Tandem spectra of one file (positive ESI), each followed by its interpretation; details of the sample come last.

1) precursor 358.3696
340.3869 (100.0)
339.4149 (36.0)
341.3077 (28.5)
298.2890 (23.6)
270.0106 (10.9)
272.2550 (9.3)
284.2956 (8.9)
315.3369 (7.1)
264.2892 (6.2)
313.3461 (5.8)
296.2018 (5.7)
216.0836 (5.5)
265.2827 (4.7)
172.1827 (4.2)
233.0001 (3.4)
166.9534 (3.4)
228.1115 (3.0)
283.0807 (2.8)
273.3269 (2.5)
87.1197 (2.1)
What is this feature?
Ion formula probably C22H48NO2+. Retention 24.9 min.

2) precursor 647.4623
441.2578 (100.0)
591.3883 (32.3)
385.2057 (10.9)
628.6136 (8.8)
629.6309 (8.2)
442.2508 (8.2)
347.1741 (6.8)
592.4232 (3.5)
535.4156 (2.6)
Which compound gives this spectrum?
Ion C42H64O3P+, likely [M+H]+ of C42H63O3P; structure open. Likely class: Benzene and substituted derivatives. This scan alone may not settle the call. Confidence 0.89. Retention 24.9 min.
Annotated peaks: m/z 441.2578 C27H38O3P+
Structure candidates for C42H63O3P [M+H]+, most likely first: Irgafos 168, CC(C)(C)c1ccc(OP(Oc2ccc(C(C)(C)C)cc2C(C)(C)C)Oc2ccc(C(C)(C)C)cc2C(C)(C)C)c(C(C)(C)C)c1: 38% | tris(3,5-ditert-butylphenyl) phosphite, CC(C)(C)c1cc(OP(Oc2cc(C(C)(C)C)cc(C(C)(C)C)c2)Oc2cc(C(C)(C)C)cc(C(C)(C)C)c2)cc(C(C)(C)C)c1: 3% | none of these: 59%

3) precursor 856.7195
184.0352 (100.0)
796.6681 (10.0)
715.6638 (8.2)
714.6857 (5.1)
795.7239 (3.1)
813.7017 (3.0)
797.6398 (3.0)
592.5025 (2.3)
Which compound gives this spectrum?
Ion formula probably C50H99NO7P+. This scan alone may not settle the call. Retention 25.0 min.

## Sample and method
Organism: Homo sapiens
Instrument: LTQ Orbitrap Velos
Study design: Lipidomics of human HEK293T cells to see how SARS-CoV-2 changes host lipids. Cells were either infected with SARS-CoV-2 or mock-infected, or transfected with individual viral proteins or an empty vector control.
Material: cells
Strain: HEK293T
Time: 48 h
Treatment: viral protein NSP13 plasmid
Dataset: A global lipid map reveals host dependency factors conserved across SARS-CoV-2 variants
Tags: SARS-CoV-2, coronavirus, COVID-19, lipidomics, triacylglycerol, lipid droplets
